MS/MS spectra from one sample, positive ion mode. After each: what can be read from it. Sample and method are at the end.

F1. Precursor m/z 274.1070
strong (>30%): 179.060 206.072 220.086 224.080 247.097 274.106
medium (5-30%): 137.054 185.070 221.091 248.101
Mass differences fit HCN to 247.097. Tentative composition C16H12N5+. This scan alone may not settle the call. RT 4.9 min.

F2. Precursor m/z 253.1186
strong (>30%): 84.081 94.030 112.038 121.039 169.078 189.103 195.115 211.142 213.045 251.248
Mass differences fit CH2O2 + H2O to 189.103. Tentative composition C12H17N2O4+. This scan alone may not settle the call. Some main peaks are unassigned, so the spectrum may be mixed. RT 5.0 min.

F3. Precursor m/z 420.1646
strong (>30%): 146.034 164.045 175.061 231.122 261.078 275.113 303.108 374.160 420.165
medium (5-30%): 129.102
Mass differences fit CH2O2 to 374.160. Likely formula C22H21N5O4 ([M+H]+, ion C22H22N5O4+). RT 5.0 min.

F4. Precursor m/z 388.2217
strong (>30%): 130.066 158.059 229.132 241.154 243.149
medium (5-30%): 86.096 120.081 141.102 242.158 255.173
Tentative composition C21H30N3O4+. This scan alone may not settle the call. RT 5.0 min.

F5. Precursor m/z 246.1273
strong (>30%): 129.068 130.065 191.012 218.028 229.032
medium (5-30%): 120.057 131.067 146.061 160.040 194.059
Tentative composition C18H16N+. This scan alone may not settle the call. Some main peaks are unassigned, so the spectrum may be mixed. RT 5.0 min.

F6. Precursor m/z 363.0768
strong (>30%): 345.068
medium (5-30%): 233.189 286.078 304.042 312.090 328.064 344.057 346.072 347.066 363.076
Mass differences fit H2O to 345.068. No confident formula. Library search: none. RT 5.1 min.

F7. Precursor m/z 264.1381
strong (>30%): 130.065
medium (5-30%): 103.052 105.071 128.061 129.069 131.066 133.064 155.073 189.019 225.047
Tentative composition C18H18NO+. RT 5.0 min.

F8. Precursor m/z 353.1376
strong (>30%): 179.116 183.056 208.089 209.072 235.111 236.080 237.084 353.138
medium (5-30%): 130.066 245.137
Composition C22H17N4O+; not identified further. This scan alone may not settle the call. RT 4.8 min.

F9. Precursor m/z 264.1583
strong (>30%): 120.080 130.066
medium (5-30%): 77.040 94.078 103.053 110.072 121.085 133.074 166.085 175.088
Likely formula C15H21NO3 ([M+H]+, ion C15H22NO3+). RT 4.9 min.
Ranked candidates for C15H21NO3 [M+H]+: 2-(4-methylpentanoylamino)-3-phenylpropanoic acid, CC(C)CCC(=O)NC(Cc1ccccc1)C(=O)O (20%) | Phe-C6:0, CCCCCC(=O)NC(Cc1ccccc1)C(=O)O (17%) | none of these (63%)

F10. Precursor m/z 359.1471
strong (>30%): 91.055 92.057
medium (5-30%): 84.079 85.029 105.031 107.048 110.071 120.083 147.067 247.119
Fragments with one fitting formula: 85.029 C4H5O2+, 84.079 C5H10N+. No confident formula. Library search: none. RT 4.8 min.

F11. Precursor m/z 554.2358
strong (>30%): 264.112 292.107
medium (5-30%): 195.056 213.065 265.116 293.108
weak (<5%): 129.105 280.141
Tentative composition C31H32N5O5+. RT 5.1 min.

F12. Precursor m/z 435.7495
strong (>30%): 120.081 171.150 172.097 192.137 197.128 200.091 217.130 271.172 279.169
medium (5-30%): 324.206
No confident formula. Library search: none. RT 4.8 min.

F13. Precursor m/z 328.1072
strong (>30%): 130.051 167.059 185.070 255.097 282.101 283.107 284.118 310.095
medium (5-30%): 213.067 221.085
Mass differences fit H2O to 310.095, CO2 to 284.118, CH2O2 to 282.101. Tentative composition C20H14N3O2+. RT 5.1 min.
Ranked candidates for C20H13N3O2 [M+H]+: Bisindolylmaleimide, O=C1N=C(O)C(c2c[nH]c3ccccc23)=C1c1c[nH]c2ccccc12 (46%) | none of these (54%)

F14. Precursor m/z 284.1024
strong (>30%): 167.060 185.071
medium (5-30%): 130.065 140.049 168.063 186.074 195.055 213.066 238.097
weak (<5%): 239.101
Mass differences fit CH2O2 to 238.097. Tentatively 2-(9H-pyrido[3,4-b]indole-3-carbonylamino)propanoic acid, CC(NC(=O)c1cc2c(cn1)[nH]c1ccccc12)C(=O)O (C15H13N3O3, [M+H]+). RT 4.9 min.
Ranked candidates for C15H13N3O3 [M+H]+: 2-(9H-pyrido[3,4-b]indole-3-carbonylamino)propanoic acid, CC(NC(=O)c1cc2c(cn1)[nH]c1ccccc12)C(=O)O (51%) | CC(NC(=O)c1nccc2c1[nH]c1ccccc12)C(=O)O (in silico) (8%) | none of these (41%)

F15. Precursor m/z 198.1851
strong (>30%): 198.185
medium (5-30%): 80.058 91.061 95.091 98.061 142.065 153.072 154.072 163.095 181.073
Tentative composition C12H24NO+. RT 4.9 min.

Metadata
Source given for the study: environmental samples
MS platform: maXis
Study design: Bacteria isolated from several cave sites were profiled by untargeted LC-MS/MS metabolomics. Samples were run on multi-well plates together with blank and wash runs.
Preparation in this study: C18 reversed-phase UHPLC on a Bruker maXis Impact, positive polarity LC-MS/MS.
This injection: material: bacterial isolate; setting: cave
Project: Cave Bacteria Metabolic Profiling
Keywords: Cave Bacteria
